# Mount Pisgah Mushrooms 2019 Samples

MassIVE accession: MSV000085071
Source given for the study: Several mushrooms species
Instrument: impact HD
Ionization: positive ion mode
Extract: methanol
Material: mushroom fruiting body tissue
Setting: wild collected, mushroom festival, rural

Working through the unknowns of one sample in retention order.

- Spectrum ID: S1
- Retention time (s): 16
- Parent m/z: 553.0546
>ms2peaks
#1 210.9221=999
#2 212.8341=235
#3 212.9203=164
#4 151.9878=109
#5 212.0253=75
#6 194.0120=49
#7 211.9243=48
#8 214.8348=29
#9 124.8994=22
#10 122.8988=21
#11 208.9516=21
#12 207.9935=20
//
Reads as inorganic or metal-containing ion. (p = 0.65)

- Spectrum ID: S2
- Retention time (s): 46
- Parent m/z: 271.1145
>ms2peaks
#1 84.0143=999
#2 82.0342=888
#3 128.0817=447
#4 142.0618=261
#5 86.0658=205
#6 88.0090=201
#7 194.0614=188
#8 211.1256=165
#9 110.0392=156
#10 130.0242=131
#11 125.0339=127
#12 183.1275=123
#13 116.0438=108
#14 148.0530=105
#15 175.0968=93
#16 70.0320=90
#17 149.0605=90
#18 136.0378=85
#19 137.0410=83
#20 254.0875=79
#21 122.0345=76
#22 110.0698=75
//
By mass alone: 128.0817 C5H10N3O+, 125.0339 C5H5N2O2+, 122.0345 C5H4N3O+.

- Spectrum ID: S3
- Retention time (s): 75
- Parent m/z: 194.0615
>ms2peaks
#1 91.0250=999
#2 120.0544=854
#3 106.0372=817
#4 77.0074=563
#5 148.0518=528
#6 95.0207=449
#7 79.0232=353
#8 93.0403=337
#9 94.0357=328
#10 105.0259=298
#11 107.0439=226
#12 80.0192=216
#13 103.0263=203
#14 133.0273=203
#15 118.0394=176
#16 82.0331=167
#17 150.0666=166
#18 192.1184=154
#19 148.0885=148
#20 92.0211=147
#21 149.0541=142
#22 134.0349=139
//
By mass alone: 118.0394 C6H4N3+.

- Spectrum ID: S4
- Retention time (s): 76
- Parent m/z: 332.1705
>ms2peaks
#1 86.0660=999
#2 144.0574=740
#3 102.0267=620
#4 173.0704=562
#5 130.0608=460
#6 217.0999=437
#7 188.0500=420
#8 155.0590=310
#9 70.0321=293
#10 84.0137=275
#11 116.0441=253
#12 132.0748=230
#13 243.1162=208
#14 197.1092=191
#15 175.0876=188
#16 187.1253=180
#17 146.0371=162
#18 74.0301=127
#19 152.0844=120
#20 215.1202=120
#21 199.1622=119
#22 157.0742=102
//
Not annotated.

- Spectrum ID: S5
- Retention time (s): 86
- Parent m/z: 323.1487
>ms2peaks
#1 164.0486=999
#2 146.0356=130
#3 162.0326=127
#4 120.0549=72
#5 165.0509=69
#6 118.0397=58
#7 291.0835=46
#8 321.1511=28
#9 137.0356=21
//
By mass alone: 120.0549 C6H6N3+, 118.0397 C6H4N3+.

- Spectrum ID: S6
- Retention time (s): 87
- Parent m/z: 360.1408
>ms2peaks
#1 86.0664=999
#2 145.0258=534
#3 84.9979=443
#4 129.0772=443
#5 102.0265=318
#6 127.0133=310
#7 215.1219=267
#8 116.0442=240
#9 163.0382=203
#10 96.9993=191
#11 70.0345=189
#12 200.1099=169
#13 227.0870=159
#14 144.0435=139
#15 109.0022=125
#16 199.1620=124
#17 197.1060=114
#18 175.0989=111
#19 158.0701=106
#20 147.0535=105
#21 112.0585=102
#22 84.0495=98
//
No annotation.

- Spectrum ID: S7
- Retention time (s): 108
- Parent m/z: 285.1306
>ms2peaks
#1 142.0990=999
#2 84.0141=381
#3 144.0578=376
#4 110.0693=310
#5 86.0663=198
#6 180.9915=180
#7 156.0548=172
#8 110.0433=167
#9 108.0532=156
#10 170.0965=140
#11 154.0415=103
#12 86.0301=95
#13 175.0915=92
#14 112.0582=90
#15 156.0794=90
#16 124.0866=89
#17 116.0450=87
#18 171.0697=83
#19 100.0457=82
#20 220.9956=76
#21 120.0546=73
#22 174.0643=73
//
By mass alone: 124.0866 C6H10N3+.

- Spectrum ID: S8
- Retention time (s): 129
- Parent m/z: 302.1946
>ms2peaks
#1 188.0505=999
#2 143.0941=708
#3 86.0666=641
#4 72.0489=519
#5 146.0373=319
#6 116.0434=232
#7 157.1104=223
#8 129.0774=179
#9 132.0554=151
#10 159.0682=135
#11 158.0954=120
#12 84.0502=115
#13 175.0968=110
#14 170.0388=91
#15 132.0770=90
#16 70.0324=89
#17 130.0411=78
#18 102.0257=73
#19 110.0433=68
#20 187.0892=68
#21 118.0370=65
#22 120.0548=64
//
By mass alone: 120.0548 C6H6N3+.

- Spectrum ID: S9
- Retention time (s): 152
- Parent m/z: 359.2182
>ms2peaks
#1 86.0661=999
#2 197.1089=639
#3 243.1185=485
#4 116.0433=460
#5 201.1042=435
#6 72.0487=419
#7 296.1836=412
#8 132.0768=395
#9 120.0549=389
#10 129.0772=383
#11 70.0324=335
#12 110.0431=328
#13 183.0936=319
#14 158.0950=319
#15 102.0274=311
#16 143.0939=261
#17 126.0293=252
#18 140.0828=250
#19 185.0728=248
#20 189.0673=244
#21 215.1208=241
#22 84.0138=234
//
By mass alone: 120.0549 C6H6N3+.

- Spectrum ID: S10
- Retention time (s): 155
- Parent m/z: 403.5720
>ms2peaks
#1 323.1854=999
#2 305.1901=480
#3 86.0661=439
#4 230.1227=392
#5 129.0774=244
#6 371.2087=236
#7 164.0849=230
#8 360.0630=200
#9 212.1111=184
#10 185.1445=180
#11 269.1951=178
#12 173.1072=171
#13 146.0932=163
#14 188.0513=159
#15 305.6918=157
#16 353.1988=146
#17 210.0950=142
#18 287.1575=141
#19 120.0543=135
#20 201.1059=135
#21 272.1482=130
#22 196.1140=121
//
By mass alone: 173.1072 C11H13N2+.

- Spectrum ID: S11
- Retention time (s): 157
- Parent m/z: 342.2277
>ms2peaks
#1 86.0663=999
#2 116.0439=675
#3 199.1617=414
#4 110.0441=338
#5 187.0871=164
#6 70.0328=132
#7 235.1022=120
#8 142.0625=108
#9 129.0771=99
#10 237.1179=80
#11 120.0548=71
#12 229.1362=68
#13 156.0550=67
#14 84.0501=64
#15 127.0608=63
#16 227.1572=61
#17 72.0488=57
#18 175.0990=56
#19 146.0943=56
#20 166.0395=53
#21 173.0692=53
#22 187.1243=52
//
By mass alone: 156.0550 C9H6N3+, 120.0548 C6H6N3+.

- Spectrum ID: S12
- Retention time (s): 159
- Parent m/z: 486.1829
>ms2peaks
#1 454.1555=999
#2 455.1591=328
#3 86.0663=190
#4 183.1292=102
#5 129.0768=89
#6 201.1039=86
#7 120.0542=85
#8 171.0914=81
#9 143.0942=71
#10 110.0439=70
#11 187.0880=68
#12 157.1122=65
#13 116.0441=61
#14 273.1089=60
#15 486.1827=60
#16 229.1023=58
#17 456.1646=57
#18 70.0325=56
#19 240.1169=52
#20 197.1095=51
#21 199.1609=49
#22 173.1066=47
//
Mass differences fit CH4O to 454.1555. By mass alone: 171.0914 C11H11N2+.

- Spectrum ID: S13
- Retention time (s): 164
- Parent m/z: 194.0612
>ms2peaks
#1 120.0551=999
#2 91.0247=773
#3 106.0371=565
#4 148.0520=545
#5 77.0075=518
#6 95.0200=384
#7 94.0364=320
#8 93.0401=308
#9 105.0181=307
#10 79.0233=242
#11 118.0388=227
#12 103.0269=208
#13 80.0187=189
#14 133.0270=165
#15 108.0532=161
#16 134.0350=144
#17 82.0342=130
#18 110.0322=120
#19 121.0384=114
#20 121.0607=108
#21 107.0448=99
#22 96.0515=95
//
By mass alone: 120.0551 C6H6N3+.

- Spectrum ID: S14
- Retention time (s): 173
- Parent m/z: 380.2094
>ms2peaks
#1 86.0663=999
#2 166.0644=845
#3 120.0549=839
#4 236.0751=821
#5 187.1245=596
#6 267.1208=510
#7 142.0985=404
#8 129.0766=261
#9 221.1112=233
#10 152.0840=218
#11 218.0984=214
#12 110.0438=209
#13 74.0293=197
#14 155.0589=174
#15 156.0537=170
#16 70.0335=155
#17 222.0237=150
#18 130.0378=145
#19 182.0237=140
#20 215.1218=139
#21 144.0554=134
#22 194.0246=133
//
By mass alone: 144.0554 C8H6N3+, 120.0549 C6H6N3+.

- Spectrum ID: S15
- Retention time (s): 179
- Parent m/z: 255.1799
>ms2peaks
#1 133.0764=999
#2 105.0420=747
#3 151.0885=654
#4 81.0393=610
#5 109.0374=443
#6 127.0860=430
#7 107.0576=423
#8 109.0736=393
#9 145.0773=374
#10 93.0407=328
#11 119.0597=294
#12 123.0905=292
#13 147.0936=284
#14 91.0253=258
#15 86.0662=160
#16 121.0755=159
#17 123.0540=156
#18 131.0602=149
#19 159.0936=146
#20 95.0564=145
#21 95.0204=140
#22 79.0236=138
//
By mass alone: 121.0755 C7H9N2+.

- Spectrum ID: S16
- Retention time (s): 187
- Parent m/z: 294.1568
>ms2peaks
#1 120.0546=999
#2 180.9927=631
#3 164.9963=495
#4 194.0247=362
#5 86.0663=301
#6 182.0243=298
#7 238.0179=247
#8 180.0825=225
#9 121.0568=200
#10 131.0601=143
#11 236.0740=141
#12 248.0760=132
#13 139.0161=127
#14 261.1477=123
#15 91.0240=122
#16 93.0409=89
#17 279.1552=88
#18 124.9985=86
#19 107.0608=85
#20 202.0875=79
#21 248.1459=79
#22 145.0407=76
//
By mass alone: 131.0601 C8H7N2+, 107.0608 C6H7N2+.

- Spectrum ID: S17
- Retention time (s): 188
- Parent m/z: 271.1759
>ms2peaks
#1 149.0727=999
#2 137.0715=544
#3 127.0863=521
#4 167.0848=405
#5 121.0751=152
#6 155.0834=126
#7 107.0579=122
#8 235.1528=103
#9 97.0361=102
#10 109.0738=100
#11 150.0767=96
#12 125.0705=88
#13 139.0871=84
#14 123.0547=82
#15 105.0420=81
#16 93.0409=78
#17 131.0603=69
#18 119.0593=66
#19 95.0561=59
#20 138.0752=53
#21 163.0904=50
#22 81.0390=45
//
By mass alone: 139.0871 C7H11N2O+.

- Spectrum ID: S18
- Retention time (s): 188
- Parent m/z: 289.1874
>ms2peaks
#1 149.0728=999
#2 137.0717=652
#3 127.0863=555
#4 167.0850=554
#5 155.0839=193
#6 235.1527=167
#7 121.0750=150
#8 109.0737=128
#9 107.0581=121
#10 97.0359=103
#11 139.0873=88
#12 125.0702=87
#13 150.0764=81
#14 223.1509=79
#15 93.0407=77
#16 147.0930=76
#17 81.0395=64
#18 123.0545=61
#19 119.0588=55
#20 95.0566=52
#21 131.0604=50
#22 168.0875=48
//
By mass alone: 139.0873 C7H11N2O+.

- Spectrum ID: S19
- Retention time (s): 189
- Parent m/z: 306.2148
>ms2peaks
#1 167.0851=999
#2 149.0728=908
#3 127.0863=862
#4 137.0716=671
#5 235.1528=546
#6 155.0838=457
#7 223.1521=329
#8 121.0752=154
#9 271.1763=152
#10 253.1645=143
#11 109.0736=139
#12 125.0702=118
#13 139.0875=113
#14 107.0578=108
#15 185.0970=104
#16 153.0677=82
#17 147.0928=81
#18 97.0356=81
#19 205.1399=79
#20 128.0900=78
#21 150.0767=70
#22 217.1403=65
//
Mass differences fit H2O + NH3 to 271.1763. By mass alone: 121.0752 C7H9N2+.

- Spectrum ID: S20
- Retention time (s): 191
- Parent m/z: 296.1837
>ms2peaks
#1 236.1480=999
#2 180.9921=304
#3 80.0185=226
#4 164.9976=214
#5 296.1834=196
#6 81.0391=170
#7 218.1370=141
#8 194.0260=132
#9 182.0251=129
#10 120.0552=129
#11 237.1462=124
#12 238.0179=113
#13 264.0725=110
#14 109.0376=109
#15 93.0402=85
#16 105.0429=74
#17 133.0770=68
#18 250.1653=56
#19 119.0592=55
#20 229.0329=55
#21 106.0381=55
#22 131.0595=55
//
Mass differences fit C6H6 to 218.1370. By mass alone: 120.0552 C6H6N3+.

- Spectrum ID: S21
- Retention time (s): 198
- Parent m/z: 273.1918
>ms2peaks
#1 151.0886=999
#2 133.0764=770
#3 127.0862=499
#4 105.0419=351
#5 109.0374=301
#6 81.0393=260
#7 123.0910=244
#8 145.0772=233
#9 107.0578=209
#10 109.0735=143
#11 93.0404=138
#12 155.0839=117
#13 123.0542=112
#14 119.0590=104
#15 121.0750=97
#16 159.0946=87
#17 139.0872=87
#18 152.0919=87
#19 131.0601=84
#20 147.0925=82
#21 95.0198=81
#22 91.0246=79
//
By mass alone: 139.0872 C7H11N2O+, 123.0910 C7H11N2+.

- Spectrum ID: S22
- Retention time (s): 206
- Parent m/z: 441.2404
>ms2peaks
#1 441.2404=999 "precursor"
#2 203.0343=554 "C11H7O4+"
#3 201.0183=264
#4 284.0786=262 "C15H12N2O4+•"
#5 263.1840=181 "C13H27O5+"
#6 261.1685=46 "C13H25O5+"
#7 282.0626=45
#8 285.0827=40
#9 397.1703=38
#10 204.0364=37
#11 264.1877=29
#12 86.0669=28
#13 257.0296=27
#14 279.1778=24
#15 313.0237=24
#16 248.0778=24
#17 120.0550=24
#18 327.0403=23
#19 202.0212=19
#20 294.1355=18
#21 439.2253=18
#22 141.1041=17
//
Best ion formula, uncertain: C25H33N2O5+. (p = 0.68)
